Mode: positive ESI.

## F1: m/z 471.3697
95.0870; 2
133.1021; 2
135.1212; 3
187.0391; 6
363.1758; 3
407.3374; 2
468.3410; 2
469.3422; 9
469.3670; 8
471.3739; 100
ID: Fragments with one fitting formula: 95.0870 C7H11+. Elutes at 8.4 min.

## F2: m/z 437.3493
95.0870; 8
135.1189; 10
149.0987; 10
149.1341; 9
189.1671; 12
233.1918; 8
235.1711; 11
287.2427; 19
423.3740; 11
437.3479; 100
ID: Fragments with one fitting formula: 149.1341 C11H17+, 135.1189 C10H15+, 95.0870 C7H11+. Elutes at 8.9 min.

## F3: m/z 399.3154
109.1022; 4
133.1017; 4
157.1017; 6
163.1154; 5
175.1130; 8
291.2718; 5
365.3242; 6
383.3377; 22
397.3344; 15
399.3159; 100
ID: Mass differences fit H2S to 365.3242. Fragments with one fitting formula: 109.1022 C8H13+. Elutes at 8.9 min.

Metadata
Source: Homo sapiens
Instrument: impact
Method: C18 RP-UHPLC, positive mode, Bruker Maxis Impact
Material: Urine
Project: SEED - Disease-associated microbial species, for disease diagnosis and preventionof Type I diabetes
